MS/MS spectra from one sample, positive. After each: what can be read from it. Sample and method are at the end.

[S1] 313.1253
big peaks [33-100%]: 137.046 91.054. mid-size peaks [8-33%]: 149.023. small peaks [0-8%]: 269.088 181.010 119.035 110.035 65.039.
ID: Ranked ion formulas (unconfirmed): C11H17N6O5+ 0.77. Assuming C11H17N6O5+: fragment formulas: 269.088 C10H13N4O5+, 137.046 C5H5N4O+, 91.054 C7H7+, 65.039 C5H5+. The spectrum may be mixed. Eluted at 6.3 min. CE 57.

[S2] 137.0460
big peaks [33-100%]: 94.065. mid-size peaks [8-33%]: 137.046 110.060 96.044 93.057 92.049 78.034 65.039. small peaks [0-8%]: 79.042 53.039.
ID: Ion C5H5N4O+, likely [M+H]+ of C5H4N4O; structure open. The spectrum may be mixed. Eluted at 6.3 min. CE 57.

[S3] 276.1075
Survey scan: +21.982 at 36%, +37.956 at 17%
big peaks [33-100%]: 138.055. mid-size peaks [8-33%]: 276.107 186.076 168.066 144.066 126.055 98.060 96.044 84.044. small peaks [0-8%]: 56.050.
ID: [M+H-H2O]+ of C11H19NO8, probably N-Acetylmuramic Acid, CC(=O)NC1C(O)OC(CO)C(O)C1OC(C)C(=O)O. Class: Organooxygen compounds. Eluted at 6.2 min. CE 57.
Possible structures (probability): N-Acetylmuramic Acid, CC(=O)NC1C(O)OC(CO)C(O)C1OC(C)C(=O)O as [M+H-H2O]+ 77% | CC(O)=NC1C2OCC(O2)C(O)C1OC(C)C(=O)O as [M+H]+ 13% | none of these 10%
Peaks: 276.107: C11H18NO7+ precursor | 186.076: C8H12NO4+ | 168.066: C8H10NO3+ | 144.066: C6H10NO3+ | 138.055: C7H8NO2+ | 126.055: C6H8NO2+ | 98.060: C5H8NO+ | 96.044: C5H6NO+ | 84.044: C4H6NO+ | 56.050: C3H6N+

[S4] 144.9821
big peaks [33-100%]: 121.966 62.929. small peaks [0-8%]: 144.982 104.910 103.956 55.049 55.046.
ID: Reads as inorganic or metal-containing ion. Eluted at 6.2 min. CE 57.

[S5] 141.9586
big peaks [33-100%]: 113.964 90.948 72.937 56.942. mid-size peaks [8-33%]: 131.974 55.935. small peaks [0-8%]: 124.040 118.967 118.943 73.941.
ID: Reads as inorganic or metal-containing ion. Eluted at 6.3 min. CE 57.

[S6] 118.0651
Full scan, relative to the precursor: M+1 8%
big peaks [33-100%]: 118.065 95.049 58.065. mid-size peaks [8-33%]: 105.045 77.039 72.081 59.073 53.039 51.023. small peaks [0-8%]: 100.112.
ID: Ion formula C8H8N+; adduct and structure open. Eluted at 6.3 min. CE 57.

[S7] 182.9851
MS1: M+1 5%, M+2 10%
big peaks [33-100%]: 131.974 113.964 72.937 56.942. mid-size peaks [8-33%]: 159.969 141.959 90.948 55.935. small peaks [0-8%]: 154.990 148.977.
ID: Reads as inorganic or metal-containing ion. Eluted at 6.3 min. CE 57.

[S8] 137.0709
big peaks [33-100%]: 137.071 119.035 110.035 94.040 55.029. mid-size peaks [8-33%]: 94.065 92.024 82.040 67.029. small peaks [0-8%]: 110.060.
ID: Ion formula C7H9N2O+; adduct and structure open. The spectrum may be mixed. Eluted at 6.4 min. CE 57.

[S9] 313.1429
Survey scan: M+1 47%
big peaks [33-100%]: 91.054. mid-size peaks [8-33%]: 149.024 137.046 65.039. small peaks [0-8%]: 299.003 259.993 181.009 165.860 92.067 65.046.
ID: [M+H]+ of C19H20O4; probably Benzyl butyl phthalate, CCCCOC(=O)c1ccccc1C(=O)OCc1ccccc1 or a near isomer. Class: Benzene and substituted derivatives. Eluted at 6.2 min. CE 57.
Possible structures for C19H20O4 [M+H]+ (probability): Benzyl butyl phthalate, CCCCOC(=O)c1ccccc1C(=O)OCc1ccccc1 82% | none of these 18%
Peaks: 149.024: C8H5O3+ | 91.054: C7H7+ | 65.039: C5H5+

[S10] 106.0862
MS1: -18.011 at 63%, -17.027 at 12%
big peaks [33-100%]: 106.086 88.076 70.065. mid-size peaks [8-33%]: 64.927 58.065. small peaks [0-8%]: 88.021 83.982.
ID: [M+H]+ of C4H11NO2; probably Diethanolamine, OCCNCCO or a near isomer. Class: Organonitrogen compounds. Eluted at 6.4 min. CE 57.
Possible structures for C4H11NO2 [M+H]+ (probability): Diethanolamine, OCCNCCO 45% | none of these 55%
Peaks: 106.086: C4H12NO2+ precursor | 88.076: C4H10NO+ | 70.065: C4H8N+ | 58.065: C3H8N+

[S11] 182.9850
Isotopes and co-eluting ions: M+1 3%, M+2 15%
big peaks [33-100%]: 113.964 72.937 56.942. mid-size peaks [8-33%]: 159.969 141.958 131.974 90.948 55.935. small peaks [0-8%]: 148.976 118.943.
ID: Reads as inorganic or metal-containing ion. Eluted at 6.4 min. CE 57.

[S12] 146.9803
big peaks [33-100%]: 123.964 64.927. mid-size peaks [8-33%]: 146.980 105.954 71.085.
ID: Reads as inorganic or metal-containing ion. Eluted at 6.3 min. CE 57.

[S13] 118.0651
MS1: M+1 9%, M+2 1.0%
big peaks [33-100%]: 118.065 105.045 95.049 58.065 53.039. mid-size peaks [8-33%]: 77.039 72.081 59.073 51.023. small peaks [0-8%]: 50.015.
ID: Ion formula C8H8N+; adduct and structure open. Eluted at 6.3 min. CE 57.

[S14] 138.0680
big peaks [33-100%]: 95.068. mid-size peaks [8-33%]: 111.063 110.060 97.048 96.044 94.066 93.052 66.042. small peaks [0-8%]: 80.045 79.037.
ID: By mass alone: 110.060 C6H8NO+, 96.044 C5H6NO+. The spectrum may be mixed. Eluted at 6.3 min. CE 57.

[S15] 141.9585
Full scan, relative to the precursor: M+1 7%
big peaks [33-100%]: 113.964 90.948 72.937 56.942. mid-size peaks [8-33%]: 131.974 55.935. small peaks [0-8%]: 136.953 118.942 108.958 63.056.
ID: Reads as inorganic or metal-containing ion. Eluted at 6.3 min. CE 57.

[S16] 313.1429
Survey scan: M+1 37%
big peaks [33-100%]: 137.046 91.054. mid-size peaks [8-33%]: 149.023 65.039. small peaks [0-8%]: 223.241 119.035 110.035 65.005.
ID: Tentatively Benzyl butyl phthalate, CCCCOC(=O)c1ccccc1C(=O)OCc1ccccc1 or a related isomer (C19H20O4, [M+H]+). Class: Benzene and substituted derivatives. Eluted at 6.4 min. CE 57.
Possible structures for C19H20O4 [M+H]+ (probability): Benzyl butyl phthalate, CCCCOC(=O)c1ccccc1C(=O)OCc1ccccc1 55% | Neopentyl glycol dibenzoate, CC(C)(COC(=O)c1ccccc1)COC(=O)c1ccccc1 21% | none of these 24%
Peaks: 149.023: C8H5O3+ | 91.054: C7H7+ | 65.039: C5H5+

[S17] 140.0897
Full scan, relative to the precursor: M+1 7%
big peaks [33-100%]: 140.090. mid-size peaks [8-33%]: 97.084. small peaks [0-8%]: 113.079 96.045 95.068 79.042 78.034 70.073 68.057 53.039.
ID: Losses from the precursor: HCN to 113.079, HNCO to 97.084, CH3NO to 95.068. Eluted at 6.3 min. CE 57.

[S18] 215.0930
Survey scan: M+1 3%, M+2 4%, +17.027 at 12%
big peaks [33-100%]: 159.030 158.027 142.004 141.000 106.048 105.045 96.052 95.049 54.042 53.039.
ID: Losses from the precursor: C4H8 to 159.030. By mass alone: 105.045 C6H5N2+, 95.049 C6H7O+, 53.039 C4H5+. Eluted at 6.3 min. CE 57.

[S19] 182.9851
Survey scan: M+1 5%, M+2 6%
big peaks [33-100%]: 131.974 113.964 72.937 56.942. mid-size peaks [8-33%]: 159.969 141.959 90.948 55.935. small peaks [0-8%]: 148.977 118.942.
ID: Reads as inorganic or metal-containing ion. Eluted at 6.2 min. CE 57.

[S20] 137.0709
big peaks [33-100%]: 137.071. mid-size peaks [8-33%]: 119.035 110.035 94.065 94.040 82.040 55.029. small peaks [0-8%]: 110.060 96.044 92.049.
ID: [M]+ of C7H9N2O, probably 1-Methylnicotinamide, C[n+]1cccc(C(N)=O)c1. The spectrum may be mixed. Eluted at 6.3 min. CE 57.

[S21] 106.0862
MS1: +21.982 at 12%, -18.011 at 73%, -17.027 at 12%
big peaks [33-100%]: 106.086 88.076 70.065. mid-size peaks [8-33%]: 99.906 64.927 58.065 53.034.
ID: [M+H]+ of C4H11NO2, probably Diethanolamine, OCCNCCO. Class: Organonitrogen compounds. Eluted at 6.3 min. CE 57.
Possible structures for C4H11NO2 [M+H]+ (probability): Diethanolamine, OCCNCCO 86% | none of these 14%
Peaks: 106.086: C4H12NO2+ precursor | 88.076: C4H10NO+ | 70.065: C4H8N+ | 58.065: C3H8N+

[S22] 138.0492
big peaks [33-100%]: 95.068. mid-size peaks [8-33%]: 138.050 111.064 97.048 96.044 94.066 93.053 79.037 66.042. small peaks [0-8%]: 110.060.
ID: Ion formula C5H5N4O+; adduct and structure open. The selected precursor is its M+1 isotope peak. The spectrum may be mixed. Eluted at 6.2 min. CE 57.

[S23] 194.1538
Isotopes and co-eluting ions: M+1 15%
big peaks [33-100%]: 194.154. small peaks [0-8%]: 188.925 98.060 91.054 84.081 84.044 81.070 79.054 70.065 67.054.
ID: Ion C12H20NO+, likely [M+H]+ of C12H19NO; structure open. Eluted at 6.4 min. CE 57.
Possible structures for C12H19NO [M+H]+ (probability): 1-azatricyclo[7.3.1.05,13]tridecan-2-one, O=C1CCC2CCCC3CCCN1C32 15% | 4-methyl-9-azatricyclo[7.3.0.03,5]dodecan-8-one, CC1C2CCC(=O)N3CCCC3CC12 6% | C=CCC1CCCC(=O)N2CCCC12 5% | none of these 74%
Peaks: 194.154: C12H20NO+ precursor | 98.060: C5H8NO+ | 91.054: C7H7+ | 84.081: C5H10N+ | 84.044: C4H6NO+ | 81.070: C6H9+ | 79.054: C6H7+ | 70.065: C4H8N+ | 67.054: C5H7+

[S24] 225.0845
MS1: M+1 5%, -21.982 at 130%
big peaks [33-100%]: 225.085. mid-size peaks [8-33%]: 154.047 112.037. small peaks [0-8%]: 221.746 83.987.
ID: Ion C8H14N2NaO4+, likely [M+Na]+ of C8H14N2O4; structure open. Class: Carboxylic acids and derivatives. This scan alone may not settle the call. Eluted at 6.3 min. CE 57.
Possible structures for C8H14N2O4 [M+Na]+ (probability): Hydroxyprolyl-Alanine, CC(NC(=O)C1CC(O)CN1)C(=O)O 12% | 2-[[(2S)-2-acetamidopropanoyl]amino]propanoic acid, CC(=O)NC(C)C(=O)NC(C)C(=O)O 11% | none of these 77%
Peaks: 225.085: C8H14N2NaO4+ precursor | 154.047: C5H9NNaO3+ | 112.037: C3H7NNaO2+

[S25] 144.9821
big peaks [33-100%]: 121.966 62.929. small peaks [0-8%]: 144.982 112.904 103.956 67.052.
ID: Reads as inorganic or metal-containing ion. Eluted at 6.3 min. CE 57.

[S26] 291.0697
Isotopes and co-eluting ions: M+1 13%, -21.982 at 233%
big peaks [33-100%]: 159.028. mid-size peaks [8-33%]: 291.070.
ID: Ion formula C10H12N4NaO5+; adduct and structure open. This scan alone may not settle the call. Eluted at 6.2 min. CE 57.
Possible structures for C10H12N4O5 [M+Na]+ (probability): Inosine, O=c1nc[nH]c2c1ncn2C1OC(CO)C(O)C1O 28% | none of these 72%
Peaks: 291.070: C10H12N4NaO5+ precursor | 159.028: C5H4N4NaO+

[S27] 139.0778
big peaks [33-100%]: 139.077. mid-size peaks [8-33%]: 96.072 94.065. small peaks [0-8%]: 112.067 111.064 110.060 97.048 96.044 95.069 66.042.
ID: Ion formula C7H9N2O+; adduct and structure open. The selected precursor is its M+2 isotope peak. The spectrum may be mixed. Eluted at 6.2 min. CE 57.

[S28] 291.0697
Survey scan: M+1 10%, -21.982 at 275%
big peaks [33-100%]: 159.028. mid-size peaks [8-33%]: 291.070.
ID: Ion formula C10H12N4NaO5+; adduct and structure open. This scan alone may not settle the call. Eluted at 6.3 min. CE 57.
Possible structures for C10H12N4O5 [M+Na]+ (probability): Inosine, O=c1nc[nH]c2c1ncn2C1OC(CO)C(O)C1O 28% | none of these 72%
Peaks: 291.070: C10H12N4NaO5+ precursor | 159.028: C5H4N4NaO+

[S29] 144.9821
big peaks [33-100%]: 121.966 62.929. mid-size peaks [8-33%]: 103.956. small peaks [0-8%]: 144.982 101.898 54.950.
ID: Reads as inorganic or metal-containing ion. Eluted at 6.3 min. CE 57.

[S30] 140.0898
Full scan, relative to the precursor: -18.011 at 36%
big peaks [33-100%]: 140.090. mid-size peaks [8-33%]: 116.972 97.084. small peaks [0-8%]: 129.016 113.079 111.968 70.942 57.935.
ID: Losses from the precursor: HCN to 113.079, HNCO to 97.084. Eluted at 6.3 min. CE 57.

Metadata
Source: Homo sapiens; Rickettsia parkeri
Instrument: Thermo Q Exactive HF hybrid Orbitrap
Run details: time: 4 days; strain: A549; material: A549 cells; treatment: Rickettsia parkeri infection; genotype: Rickettsia parkeri & human
Dataset: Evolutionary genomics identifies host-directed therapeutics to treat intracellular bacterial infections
